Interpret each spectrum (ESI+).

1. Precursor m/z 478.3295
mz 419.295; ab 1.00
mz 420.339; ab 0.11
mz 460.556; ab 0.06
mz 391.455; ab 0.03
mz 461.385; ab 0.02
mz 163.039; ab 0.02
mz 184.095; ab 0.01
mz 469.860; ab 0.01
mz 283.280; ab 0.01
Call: Composition C24H49NO6P+; not identified further. This ion alone may not settle the call. RT = 471 s

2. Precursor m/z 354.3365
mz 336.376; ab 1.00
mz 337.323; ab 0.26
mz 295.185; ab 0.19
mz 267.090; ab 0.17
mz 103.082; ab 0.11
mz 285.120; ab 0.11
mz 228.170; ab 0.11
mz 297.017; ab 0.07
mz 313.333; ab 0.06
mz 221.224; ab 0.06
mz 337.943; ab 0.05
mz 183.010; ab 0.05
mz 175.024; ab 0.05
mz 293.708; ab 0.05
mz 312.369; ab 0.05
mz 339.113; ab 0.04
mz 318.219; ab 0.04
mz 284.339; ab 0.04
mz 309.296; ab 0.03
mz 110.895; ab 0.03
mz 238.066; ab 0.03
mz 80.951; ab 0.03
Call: Composition C22H44NO2+; not identified further. A better scan would help confirm this. RT = 532 s

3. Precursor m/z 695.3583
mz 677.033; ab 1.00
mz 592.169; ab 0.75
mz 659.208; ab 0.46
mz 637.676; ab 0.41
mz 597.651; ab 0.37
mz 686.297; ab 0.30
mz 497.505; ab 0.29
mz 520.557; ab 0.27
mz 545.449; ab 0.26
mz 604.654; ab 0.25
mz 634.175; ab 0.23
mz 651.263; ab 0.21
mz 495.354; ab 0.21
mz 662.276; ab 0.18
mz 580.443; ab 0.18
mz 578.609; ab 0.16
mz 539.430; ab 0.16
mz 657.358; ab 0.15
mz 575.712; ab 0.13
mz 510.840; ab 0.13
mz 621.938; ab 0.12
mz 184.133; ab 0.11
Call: Ion formula probably C35H57N2O8P2+. This ion alone may not settle the call. Much of the strong signal is not assigned to this ion. RT = 480 s

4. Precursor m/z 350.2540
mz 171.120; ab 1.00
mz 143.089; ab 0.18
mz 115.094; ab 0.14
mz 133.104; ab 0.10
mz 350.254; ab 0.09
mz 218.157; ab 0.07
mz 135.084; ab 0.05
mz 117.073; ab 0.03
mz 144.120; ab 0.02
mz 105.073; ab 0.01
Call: Formula candidates: C18H40NOS2+ (83% of fragment height). RT = 559 s

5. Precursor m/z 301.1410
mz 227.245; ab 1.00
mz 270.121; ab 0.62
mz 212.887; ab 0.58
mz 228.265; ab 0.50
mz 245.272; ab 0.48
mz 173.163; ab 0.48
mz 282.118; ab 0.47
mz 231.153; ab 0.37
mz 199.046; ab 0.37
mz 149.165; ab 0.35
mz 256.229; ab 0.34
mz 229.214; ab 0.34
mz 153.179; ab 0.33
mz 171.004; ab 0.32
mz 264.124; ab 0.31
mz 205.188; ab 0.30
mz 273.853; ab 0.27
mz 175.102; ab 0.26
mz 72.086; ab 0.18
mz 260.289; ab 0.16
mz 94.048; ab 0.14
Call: Composition C16H22NaO4+; not identified further. This ion alone may not settle the call. RT = 465 s

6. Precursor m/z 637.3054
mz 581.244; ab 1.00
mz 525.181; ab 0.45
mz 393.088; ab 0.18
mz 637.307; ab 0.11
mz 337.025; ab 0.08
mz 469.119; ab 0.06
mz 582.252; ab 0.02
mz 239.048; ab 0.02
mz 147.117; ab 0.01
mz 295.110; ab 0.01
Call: Ion formula probably C33H51O8P2+. This ion alone may not settle the call. Estimated probability 0.67. RT = 476 s.
Peak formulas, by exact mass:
393.088 C15H23O8P2+
469.119 C21H27O8P2+
525.181 C25H35O8P2+
581.244 C29H43O8P2+ loss of C4H8
637.307 C33H51O8P2+ (precursor)

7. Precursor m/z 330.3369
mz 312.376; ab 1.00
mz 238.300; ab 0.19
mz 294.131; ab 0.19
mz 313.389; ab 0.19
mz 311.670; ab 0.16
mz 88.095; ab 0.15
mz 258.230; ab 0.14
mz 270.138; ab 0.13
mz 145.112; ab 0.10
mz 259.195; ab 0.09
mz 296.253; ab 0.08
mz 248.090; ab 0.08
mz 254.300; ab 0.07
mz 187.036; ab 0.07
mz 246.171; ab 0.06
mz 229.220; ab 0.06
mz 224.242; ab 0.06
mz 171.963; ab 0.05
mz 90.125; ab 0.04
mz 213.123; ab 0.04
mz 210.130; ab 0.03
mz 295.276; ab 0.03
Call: Ion formula probably C20H44NO2+. Much of the strong signal is not assigned to this ion. RT = 503 s

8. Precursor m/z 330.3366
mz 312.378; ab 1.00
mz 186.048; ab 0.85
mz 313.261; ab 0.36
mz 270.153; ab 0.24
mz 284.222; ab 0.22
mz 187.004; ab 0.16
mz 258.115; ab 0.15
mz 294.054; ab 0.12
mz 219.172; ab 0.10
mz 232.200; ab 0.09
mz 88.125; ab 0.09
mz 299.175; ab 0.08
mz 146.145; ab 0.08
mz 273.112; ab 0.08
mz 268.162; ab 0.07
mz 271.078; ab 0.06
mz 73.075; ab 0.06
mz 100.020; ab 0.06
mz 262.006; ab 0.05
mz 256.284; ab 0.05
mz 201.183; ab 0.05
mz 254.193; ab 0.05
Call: Ion formula probably C20H44NO2+. RT = 478 s

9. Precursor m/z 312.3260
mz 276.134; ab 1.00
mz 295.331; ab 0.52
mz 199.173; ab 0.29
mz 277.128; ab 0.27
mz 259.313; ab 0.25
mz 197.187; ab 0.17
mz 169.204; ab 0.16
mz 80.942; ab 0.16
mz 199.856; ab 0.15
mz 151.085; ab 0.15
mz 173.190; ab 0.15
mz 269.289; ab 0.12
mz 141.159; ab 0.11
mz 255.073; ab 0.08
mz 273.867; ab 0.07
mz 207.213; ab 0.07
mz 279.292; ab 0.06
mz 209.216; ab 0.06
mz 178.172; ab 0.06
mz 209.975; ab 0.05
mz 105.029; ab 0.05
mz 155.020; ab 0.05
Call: Ion formula probably C20H42NO+. Much of the strong signal is not assigned to this ion. RT = 555 s

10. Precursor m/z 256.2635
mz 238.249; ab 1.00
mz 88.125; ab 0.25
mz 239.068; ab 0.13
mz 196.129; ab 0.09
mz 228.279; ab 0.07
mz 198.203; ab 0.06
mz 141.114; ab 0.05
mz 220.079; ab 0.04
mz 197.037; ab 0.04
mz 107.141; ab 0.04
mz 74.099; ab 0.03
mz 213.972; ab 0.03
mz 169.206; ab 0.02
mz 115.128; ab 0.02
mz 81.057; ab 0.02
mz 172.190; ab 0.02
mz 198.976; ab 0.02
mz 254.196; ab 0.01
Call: Composition C16H34NO+; not identified further. A better scan would help confirm this. RT = 545 s

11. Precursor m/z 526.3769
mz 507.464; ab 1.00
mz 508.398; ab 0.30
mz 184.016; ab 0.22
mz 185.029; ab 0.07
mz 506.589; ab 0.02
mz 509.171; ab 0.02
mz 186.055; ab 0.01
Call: Ion formula probably C26H55NO7P+. What was isolated is the M+2 isotope of that ion. RT = 563 s

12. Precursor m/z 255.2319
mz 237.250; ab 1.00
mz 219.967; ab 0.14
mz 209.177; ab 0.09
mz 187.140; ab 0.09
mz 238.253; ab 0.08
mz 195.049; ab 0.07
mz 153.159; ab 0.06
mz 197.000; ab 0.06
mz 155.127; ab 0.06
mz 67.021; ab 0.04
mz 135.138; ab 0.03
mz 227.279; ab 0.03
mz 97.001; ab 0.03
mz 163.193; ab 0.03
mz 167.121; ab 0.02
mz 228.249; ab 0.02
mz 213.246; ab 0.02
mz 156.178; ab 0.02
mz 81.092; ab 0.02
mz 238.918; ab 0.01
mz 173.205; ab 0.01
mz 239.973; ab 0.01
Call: Ion formula probably C16H31O2+. A better scan would help confirm this. Much of the strong signal is not assigned to this ion. RT = 528 s

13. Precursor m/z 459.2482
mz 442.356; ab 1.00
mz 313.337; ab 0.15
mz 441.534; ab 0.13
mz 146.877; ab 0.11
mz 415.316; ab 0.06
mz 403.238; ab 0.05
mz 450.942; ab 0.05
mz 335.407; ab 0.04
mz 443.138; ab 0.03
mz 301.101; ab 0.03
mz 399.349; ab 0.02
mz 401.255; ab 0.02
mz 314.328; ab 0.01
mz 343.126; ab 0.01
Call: Ion formula probably C21H41NaO7P+. A better scan would help confirm this. Much of the strong signal is not assigned to this ion. RT = 468 s

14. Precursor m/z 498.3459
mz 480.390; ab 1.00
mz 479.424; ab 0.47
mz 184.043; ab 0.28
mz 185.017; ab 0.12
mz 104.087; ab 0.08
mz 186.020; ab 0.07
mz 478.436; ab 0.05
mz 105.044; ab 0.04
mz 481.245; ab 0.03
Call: Ion formula probably C24H51NO7P+. What was isolated is the M+2 isotope of that ion. RT = 466 s

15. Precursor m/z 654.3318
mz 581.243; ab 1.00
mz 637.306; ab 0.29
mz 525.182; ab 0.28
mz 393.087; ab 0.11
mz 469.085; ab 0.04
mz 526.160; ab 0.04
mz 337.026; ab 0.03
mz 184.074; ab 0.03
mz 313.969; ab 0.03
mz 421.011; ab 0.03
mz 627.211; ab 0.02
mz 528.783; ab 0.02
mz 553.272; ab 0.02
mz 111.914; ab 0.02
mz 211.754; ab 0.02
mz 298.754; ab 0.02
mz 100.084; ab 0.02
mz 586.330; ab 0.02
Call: Ion formula probably C33H54NO8P2+. Estimated probability 0.58. RT = 488 s.
Peak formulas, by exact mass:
393.087 C15H23O8P2+
525.182 C25H35O8P2+
581.243 C29H43O8P2+ loss of C4H11N
637.306 C33H51O8P2+ loss of NH3
Candidates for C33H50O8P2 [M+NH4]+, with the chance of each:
33% CC(C)(C)c1ccc(OP2(=O)OCC3(CO2)COP(=O)(Oc2ccc(C(C)(C)C)cc2C(C)(C)C)OC3)c(C(C)(C)C)c1
67% none of these

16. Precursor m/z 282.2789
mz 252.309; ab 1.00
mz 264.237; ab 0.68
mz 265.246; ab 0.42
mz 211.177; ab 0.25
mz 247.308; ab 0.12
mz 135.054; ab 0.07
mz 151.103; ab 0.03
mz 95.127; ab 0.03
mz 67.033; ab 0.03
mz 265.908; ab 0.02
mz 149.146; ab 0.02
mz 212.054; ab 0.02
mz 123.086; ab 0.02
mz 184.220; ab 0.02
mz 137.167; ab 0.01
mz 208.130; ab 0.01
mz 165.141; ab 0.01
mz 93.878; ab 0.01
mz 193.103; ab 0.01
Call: Ion formula probably C18H36NO+. Much of the strong signal is not assigned to this ion. RT = 496 s

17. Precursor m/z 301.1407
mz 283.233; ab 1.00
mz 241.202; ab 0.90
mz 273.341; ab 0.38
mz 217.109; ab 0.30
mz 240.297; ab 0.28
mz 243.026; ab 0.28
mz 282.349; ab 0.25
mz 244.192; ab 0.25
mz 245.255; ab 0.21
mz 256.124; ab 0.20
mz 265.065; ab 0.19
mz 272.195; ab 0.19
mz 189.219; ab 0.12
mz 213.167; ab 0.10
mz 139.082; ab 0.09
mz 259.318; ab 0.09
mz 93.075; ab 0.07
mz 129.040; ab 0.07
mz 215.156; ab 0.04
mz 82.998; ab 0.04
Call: Composition C16H22NaO4+; not identified further. A better scan would help confirm this. Much of the strong signal is not assigned to this ion. RT = 559 s

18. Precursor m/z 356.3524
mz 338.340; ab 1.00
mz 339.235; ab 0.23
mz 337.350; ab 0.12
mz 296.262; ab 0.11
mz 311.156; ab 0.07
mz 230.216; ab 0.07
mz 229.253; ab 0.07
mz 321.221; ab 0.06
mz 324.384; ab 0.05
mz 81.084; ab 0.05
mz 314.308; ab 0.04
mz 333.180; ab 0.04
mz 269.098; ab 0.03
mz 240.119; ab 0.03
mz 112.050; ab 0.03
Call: Ion formula probably C22H46NO2+. RT = 516 s

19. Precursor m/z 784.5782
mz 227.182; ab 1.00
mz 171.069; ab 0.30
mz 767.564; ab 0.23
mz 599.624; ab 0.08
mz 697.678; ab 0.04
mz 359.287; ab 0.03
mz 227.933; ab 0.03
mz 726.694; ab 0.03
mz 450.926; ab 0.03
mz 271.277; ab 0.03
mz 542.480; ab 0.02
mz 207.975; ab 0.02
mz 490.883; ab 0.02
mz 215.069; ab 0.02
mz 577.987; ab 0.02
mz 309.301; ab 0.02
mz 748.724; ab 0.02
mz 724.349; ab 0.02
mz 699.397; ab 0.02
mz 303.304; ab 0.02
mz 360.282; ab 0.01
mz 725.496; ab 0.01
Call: Composition C40H82NO13+; not identified further. A better scan would help confirm this. Much of the strong signal is not assigned to this ion. RT = 553 s

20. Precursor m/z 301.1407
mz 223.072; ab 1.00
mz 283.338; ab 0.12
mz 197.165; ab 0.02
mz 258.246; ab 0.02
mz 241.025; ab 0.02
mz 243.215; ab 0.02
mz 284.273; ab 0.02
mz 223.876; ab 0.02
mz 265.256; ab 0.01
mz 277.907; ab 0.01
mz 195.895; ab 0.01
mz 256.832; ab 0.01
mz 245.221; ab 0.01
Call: Ion formula probably C16H22NaO4+. A better scan would help confirm this. RT = 517 s

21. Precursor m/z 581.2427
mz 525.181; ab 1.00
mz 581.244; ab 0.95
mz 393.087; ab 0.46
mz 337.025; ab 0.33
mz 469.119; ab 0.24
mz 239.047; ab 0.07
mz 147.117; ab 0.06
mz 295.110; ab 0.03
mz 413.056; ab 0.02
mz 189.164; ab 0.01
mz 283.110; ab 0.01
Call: Neutral losses: C4H8 to 525.181. Low-mass fragments fit 147.117 C11H15+. RT = 483 s

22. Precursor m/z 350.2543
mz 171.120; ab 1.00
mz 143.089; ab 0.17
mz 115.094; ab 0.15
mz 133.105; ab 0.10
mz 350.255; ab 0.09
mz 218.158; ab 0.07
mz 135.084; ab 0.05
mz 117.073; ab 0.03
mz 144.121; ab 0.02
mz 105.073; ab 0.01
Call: Formula candidates: C18H40NOS2+ (83% of fragment height). RT = 503 s

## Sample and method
Species: Homo sapiens
MS platform: LTQ Orbitrap Velos
Sample: method: positive ion mode lipidomics, LC-MS/MS; dose: 30 uM; strain: Huh7 cell line; time: 72 h; material: cultured cells (lipid extract)
Data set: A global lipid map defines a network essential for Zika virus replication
Tags: lipidomics, Zika virus
MassIVE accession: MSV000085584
